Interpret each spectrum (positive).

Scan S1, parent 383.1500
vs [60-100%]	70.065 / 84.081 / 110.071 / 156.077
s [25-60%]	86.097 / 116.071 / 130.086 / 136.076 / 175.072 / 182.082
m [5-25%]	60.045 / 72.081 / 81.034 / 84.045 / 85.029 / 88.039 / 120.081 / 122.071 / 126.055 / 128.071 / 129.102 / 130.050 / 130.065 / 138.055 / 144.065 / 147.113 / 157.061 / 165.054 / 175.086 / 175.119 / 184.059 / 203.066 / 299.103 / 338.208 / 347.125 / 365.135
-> Fragments with one fitting formula: 144.065 C6H10NO3+, 130.065 C9H8N+, 130.050 C5H8NO3+, 120.081 C8H10N+, 116.071 C5H10NO2+, 88.039 C3H6NO2+, 86.097 C5H12N+, 85.029 C4H5O2+, 84.081 C5H10N+, 84.045 C4H6NO+, 72.081 C4H10N+, 70.065 C4H8N+, 60.045 C2H6NO+. Possible markers: 130.065 (indole methylene), 120.081 (phenylalanine immonium), 86.097 (leucine or isoleucine immonium). Observed at 28 s.

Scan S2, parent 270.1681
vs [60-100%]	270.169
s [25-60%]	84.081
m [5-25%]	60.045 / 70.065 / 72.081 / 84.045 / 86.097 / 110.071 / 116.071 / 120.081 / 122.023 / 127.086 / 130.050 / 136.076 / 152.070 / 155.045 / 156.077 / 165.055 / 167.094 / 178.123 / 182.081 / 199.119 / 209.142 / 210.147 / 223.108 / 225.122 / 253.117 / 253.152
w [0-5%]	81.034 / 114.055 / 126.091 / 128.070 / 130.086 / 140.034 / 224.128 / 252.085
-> Tentative composition C12H25NNaO4+. Another ion of the same compound would help confirm this. Estimated probability 0.64. Observed at 29 s.
Peak formulas, by exact mass: 270.169 C12H25NNaO4+ (precursor); 210.147 C10H21NNaO2+ (loss of C2H4O2); 178.123 C11H16NO+ (loss of CH9NaO3); 136.076 C8H10NO+; 130.086 C6H12NO2+; 130.050 C5H8NO3+; 128.070 C6H10NO2+; 126.091 C7H12NO+; 120.081 C8H10N+; 116.071 C5H10NO2+; 114.055 C5H8NO2+; 86.097 C5H12N+; 84.081 C5H10N+; 84.045 C4H6NO+; 81.034 C5H5O+; 72.081 C4H10N+; 70.065 C4H8N+; 60.045 C2H6NO+

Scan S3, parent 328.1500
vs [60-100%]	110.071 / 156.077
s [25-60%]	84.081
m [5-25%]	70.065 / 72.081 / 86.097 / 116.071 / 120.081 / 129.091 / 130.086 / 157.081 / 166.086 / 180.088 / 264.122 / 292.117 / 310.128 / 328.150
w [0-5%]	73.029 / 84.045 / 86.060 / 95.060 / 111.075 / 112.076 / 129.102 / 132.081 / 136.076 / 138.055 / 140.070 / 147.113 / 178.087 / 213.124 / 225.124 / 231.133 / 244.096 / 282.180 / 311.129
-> Tentative composition C14H22N3O6+. Estimated probability 0.61. Observed at 31 s.
Peak formulas, by exact mass: 328.150 C14H22N3O6+ (precursor); 180.088 C6H14NO5+; 166.086 C9H12NO2+; 156.077 C6H10N3O2+; 130.086 C6H12NO2+; 129.091 C7H13O2+; 120.081 C8H10N+; 116.071 C5H10NO2+; 110.071 C5H8N3+; 95.060 C5H7N2+; 86.097 C5H12N+; 84.081 C5H10N+; 73.029 C3H5O2+; 72.081 C4H10N+; 70.065 C4H8N+

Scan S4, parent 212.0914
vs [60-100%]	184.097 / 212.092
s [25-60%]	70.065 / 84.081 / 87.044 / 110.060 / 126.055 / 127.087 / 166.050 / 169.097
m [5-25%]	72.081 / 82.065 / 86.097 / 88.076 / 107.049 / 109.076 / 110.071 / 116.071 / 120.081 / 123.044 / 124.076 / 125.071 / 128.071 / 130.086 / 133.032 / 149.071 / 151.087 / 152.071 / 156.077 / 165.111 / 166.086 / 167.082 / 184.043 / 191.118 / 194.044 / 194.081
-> Tentative composition C10H14NO4+. Estimated probability 0.86. Observed at 32 s.
Peak formulas, by exact mass: 212.092 C10H14NO4+ (precursor); 194.081 C10H12NO3+ (loss of H2O); 184.097 C9H14NO3+ (loss of CO); 166.086 C9H12NO2+ (loss of CH2O2); 166.050 C8H8NO3+ (loss of C2H6O); 152.071 C8H10NO2+ (loss of C2H4O2); 130.086 C6H12NO2+ (loss of C4H2O2); 128.071 C6H10NO2+ (loss of C4H4O2); 126.055 C6H8NO2+ (loss of C4H6O2); 124.076 C7H10NO+ (loss of C3H4O3); 123.044 C7H7O2+ (loss of C3H7NO2); 120.081 C8H10N+ (loss of C2H4O4); 116.071 C5H10NO2+ (loss of C5H4O2); 110.060 C6H8NO+; 107.049 C7H7O+; 88.076 C4H10NO+; 87.044 C4H7O2+; 84.081 C5H10N+; 82.065 C5H8N+; 72.081 C4H10N+; 70.065 C4H8N+

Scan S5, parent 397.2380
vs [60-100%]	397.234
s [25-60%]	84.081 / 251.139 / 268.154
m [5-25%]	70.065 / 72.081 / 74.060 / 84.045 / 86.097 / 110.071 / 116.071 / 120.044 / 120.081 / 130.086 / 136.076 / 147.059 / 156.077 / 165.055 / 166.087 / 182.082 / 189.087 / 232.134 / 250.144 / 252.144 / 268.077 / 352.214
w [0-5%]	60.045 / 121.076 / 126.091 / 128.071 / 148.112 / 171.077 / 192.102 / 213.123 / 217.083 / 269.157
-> Fragments with one fitting formula: 120.081 C8H10N+, 116.071 C5H10NO2+, 86.097 C5H12N+, 84.081 C5H10N+, 84.045 C4H6NO+, 74.060 C3H8NO+, 72.081 C4H10N+, 70.065 C4H8N+. Possible markers: 120.081 (phenylalanine immonium), 84.081 (lysine or pipecolate immonium), 70.065 (proline immonium). Observed at 33 s.

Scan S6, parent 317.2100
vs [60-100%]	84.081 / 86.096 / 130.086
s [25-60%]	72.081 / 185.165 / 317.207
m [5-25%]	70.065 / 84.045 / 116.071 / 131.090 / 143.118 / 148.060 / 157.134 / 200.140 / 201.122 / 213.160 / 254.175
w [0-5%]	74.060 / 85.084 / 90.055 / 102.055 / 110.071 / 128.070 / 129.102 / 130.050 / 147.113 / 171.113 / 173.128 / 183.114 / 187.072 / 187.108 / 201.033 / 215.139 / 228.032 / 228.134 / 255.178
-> C15H29N2O5+; most likely C15H28N2O5 as [M+H]+. No structure assigned. Estimated probability 0.75. Observed at 33 s.
Peak formulas, by exact mass: 317.207 C15H29N2O5+ (precursor); 254.175 C14H24NO3+ (loss of CH5NO2); 213.160 C11H21N2O2+; 201.122 C9H17N2O3+; 185.165 C10H21N2O+; 183.114 C9H15N2O2+; 157.134 C8H17N2O+; 148.060 C5H10NO4+; 143.118 C7H15N2O+; 130.086 C6H12NO2+; 116.071 C5H10NO2+; 86.096 C5H12N+; 84.081 C5H10N+; 84.045 C4H6NO+; 72.081 C4H10N+; 70.065 C4H8N+
Possible structures for C15H28N2O5 [M+H]+ (probability): 9-[[(5S)-5-amino-5-carboxypentyl]amino]-9-oxononanoic acid, NC(CCCCNC(=O)CCCCCCCC(=O)O)C(=O)O (0.07); 9-[[(1S)-5-amino-1-carboxypentyl]amino]-9-oxononanoic acid, NCCCCC(NC(=O)CCCCCCCC(=O)O)C(=O)O (in silico) (0.05); something else (0.88)

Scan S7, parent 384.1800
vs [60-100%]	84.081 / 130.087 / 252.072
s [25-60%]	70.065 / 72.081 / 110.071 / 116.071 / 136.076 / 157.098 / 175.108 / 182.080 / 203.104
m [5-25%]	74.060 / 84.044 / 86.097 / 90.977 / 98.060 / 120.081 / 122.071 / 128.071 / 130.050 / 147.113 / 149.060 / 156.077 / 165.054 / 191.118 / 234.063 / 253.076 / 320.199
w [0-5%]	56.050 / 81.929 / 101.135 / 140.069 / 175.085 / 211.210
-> [M+H]+ of C17H25N3O7; a weak lead is Thr-Thr-Tyr, CC(O)C(N)C(=O)NC(C(=O)NC(Cc1ccc(O)cc1)C(=O)O)C(C)O or something close to it. Estimated probability 0.52. Observed at 37 s.
Peak formulas, by exact mass: 203.104 C8H15N2O4+; 191.118 C11H15N2O+; 182.080 C9H12NO3+; 175.108 C7H15N2O3+; 165.054 C9H9O3+; 157.098 C7H13N2O2+; 156.077 C6H10N3O2+; 149.060 C9H9O2+; 147.113 C6H15N2O2+; 140.069 C7H10NO2+; 136.076 C8H10NO+; 130.087 C6H12NO2+; 130.050 C5H8NO3+; 128.071 C6H10NO2+; 122.071 C6H8N3+; 120.081 C8H10N+; 116.071 C5H10NO2+; 110.071 C5H8N3+; 98.060 C5H8NO+; 86.097 C5H12N+; 84.081 C5H10N+; 84.044 C4H6NO+; 74.060 C3H8NO+; 72.081 C4H10N+; 70.065 C4H8N+; 56.050 C3H6N+
Possible structures for C17H25N3O7 [M+H]+ (probability): Thr-Thr-Tyr, CC(O)C(N)C(=O)NC(C(=O)NC(Cc1ccc(O)cc1)C(=O)O)C(C)O (0.35); something else (0.65)

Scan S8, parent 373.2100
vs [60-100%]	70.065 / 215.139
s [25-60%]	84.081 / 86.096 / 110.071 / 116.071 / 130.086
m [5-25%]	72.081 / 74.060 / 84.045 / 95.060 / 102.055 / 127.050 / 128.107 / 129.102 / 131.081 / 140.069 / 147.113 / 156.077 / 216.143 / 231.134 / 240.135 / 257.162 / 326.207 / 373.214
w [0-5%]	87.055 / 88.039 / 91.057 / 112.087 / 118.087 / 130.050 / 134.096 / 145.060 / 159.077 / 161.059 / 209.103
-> Tentative composition C16H29N4O6+. Estimated probability 0.74. Observed at 37 s.
Peak formulas, by exact mass: 257.162 C11H21N4O3+; 240.135 C11H18N3O3+; 231.134 C10H19N2O4+; 215.139 C10H19N2O3+; 159.077 C6H11N2O3+; 156.077 C6H10N3O2+; 147.113 C6H15N2O2+; 131.081 C5H11N2O2+; 130.086 C6H12NO2+; 130.050 C5H8NO3+; 129.102 C6H13N2O+; 128.107 C7H14NO+; 127.050 C5H7N2O2+; 116.071 C5H10NO2+; 110.071 C5H8N3+; 102.055 C4H8NO2+; 95.060 C5H7N2+; 88.039 C3H6NO2+; 86.096 C5H12N+; 84.081 C5H10N+; 84.045 C4H6NO+; 74.060 C3H8NO+; 72.081 C4H10N+; 70.065 C4H8N+

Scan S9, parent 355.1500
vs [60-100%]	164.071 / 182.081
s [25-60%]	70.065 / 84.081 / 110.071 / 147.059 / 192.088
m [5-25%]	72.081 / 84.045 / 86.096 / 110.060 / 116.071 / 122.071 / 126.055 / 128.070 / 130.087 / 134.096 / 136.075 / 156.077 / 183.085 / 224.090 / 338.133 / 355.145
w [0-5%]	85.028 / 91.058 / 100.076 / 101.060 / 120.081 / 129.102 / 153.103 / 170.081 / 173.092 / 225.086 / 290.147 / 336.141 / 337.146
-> C16H23N2O7+; most likely C16H22N2O7 as [M+H]+. No structure assigned. This scan alone may not settle the call. Estimated probability 0.72. Observed at 38 s.
Peak formulas, by exact mass: 225.086 C10H13N2O4+; 224.090 C11H14NO4+; 192.088 C7H14NO5+; 182.081 C9H12NO3+; 173.092 C7H13N2O3+; 170.081 C8H12NO3+; 164.071 C9H10NO2+; 153.103 C8H13N2O+; 136.075 C8H10NO+; 134.096 C9H12N+; 130.087 C6H12NO2+; 129.102 C6H13N2O+; 128.070 C6H10NO2+; 126.055 C6H8NO2+; 120.081 C8H10N+; 116.071 C5H10NO2+; 110.060 C6H8NO+; 101.060 C5H9O2+; 100.076 C5H10NO+; 86.096 C5H12N+; 85.028 C4H5O2+; 84.081 C5H10N+; 84.045 C4H6NO+; 72.081 C4H10N+; 70.065 C4H8N+

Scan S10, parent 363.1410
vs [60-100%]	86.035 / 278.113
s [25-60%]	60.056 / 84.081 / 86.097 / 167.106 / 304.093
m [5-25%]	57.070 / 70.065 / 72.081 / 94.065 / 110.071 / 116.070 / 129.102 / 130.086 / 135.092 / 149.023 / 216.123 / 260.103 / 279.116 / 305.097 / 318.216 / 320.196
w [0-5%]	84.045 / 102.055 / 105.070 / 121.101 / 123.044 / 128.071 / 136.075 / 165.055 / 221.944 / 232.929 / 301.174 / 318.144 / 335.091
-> Fragments with one fitting formula: 116.070 C5H10NO2+, 94.065 C6H8N+, 86.097 C5H12N+, 84.081 C5H10N+, 72.081 C4H10N+, 70.065 C4H8N+, 57.070 C4H9+. Possible markers: 86.097 (leucine or isoleucine immonium), 84.081 (lysine or pipecolate immonium), 70.065 (proline immonium). Observed at 39 s.

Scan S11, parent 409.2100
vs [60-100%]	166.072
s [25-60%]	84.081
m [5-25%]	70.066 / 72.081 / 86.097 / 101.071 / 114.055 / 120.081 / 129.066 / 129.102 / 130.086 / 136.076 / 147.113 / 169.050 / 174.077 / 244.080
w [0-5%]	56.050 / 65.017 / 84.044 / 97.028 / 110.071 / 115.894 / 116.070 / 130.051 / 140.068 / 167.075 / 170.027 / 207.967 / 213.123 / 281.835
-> Candidate ion formulas, none certain: C24H29N2O4+, score 0.08. Fragments with one fitting formula: 120.081 C8H10N+, 114.055 C5H8NO2+, 101.071 C4H9N2O+, 86.097 C5H12N+, 84.081 C5H10N+, 72.081 C4H10N+, 70.066 C4H8N+. Possible markers: 86.097 (leucine or isoleucine immonium), 84.081 (lysine or pipecolate immonium), 70.066 (proline immonium). Observed at 41 s.

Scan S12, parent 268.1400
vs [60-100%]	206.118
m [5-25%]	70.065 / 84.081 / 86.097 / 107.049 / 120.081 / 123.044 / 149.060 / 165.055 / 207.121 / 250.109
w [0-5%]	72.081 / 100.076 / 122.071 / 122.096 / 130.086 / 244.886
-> Fragments with one fitting formula: 120.081 C8H10N+, 86.097 C5H12N+, 84.081 C5H10N+, 70.065 C4H8N+. Observed at 41 s.

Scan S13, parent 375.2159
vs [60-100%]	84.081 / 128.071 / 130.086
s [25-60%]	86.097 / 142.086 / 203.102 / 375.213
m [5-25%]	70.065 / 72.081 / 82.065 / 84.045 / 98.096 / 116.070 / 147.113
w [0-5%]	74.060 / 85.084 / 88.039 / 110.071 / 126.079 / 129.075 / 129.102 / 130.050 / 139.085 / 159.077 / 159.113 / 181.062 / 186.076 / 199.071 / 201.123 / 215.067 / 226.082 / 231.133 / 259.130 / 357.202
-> Fragments with one fitting formula: 116.070 C5H10NO2+, 98.096 C6H12N+, 86.097 C5H12N+, 84.081 C5H10N+, 84.045 C4H6NO+, 82.065 C5H8N+, 72.081 C4H10N+, 70.065 C4H8N+. Possible markers: 86.097 (leucine or isoleucine immonium), 84.081 (lysine or pipecolate immonium), 84.045 (glutamate or glutamine fragment). Observed at 42 s.

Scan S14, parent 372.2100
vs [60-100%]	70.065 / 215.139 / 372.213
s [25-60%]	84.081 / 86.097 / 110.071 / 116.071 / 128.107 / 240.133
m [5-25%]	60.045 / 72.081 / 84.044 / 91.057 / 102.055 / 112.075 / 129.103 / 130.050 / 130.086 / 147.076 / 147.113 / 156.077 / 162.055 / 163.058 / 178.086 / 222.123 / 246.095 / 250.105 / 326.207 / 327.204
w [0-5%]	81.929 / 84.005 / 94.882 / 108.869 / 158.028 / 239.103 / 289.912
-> C17H30N3O6+; most likely C17H29N3O6 as [M+H]+. No structure assigned. Estimated probability 0.70. Observed at 42 s.
Peak formulas, by exact mass: 372.213 C17H30N3O6+ (precursor); 326.207 C16H28N3O4+ (loss of CH2O2); 250.105 C8H16N3O6+; 246.095 C10H16NO6+; 240.133 C11H18N3O3+; 239.103 C11H15N2O4+; 222.123 C11H16N3O2+; 215.139 C10H19N2O3+; 178.086 C10H12NO2+; 162.055 C9H8NO2+; 156.077 C6H10N3O2+; 147.113 C6H15N2O2+; 147.076 C5H11N2O3+; 130.086 C6H12NO2+; 130.050 C5H8NO3+; 129.103 C6H13N2O+; 128.107 C7H14NO+; 116.071 C5H10NO2+; 110.071 C5H8N3+; 102.055 C4H8NO2+; 86.097 C5H12N+; 84.081 C5H10N+; 84.044 C4H6NO+; 72.081 C4H10N+; 70.065 C4H8N+; 60.045 C2H6NO+

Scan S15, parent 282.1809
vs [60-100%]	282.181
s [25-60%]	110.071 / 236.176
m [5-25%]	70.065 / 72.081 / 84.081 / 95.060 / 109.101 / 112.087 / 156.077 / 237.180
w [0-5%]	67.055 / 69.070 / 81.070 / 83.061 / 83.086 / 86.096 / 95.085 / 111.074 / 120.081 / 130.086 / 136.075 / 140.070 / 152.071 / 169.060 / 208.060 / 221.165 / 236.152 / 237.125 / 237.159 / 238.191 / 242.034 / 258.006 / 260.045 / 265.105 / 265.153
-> Likely 3-(1H-imidazol-5-yl)-2-(octanoylamino)propanoic acid, CCCCCCCC(=O)NC(Cc1cnc[nH]1)C(=O)O or a close isomer (C14H23N3O3, [M+H]+). Estimated probability 0.77. Observed at 43 s.
Peak formulas, by exact mass: 282.181 C14H24N3O3+ (precursor); 236.176 C13H22N3O+ (loss of CH2O2); 221.165 C13H21N2O+ (loss of CH3NO2); 156.077 C6H10N3O2+; 136.075 C8H10NO+; 130.086 C6H12NO2+; 120.081 C8H10N+; 112.087 C5H10N3+; 110.071 C5H8N3+; 109.101 C8H13+; 95.060 C5H7N2+; 86.096 C5H12N+; 84.081 C5H10N+; 72.081 C4H10N+; 70.065 C4H8N+
Possible structures for C14H23N3O3 [M+H]+ (probability): 3-(1H-imidazol-5-yl)-2-(octanoylamino)propanoic acid, CCCCCCCC(=O)NC(Cc1cnc[nH]1)C(=O)O (0.21); something else (0.79)

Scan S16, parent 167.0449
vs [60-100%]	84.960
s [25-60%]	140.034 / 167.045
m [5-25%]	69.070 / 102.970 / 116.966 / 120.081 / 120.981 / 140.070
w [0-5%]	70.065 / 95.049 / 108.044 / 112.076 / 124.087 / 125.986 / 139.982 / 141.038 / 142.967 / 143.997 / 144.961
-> C7H7N2O3+; most likely C7H6N2O3 as [M+H]+. No structure assigned. Much of the strong signal is not assigned to this ion. Observed at 43 s.

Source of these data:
Organism or sample type: Mus musculus
Mass spectrometer: Q Exactive
Preparation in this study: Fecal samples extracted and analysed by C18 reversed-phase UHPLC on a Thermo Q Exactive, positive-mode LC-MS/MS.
Latitude and longitude as deposited: 42.06 N, 87.67 W
Medium: regular chow diet
Treatment: control (no sleep disruption)
Strain: C57BL/6N
Method: C18 RP UHPLC, Q Exactive, positive mode
Material: feces
Time: before sleep disruption
Study: ONR MouseStudy
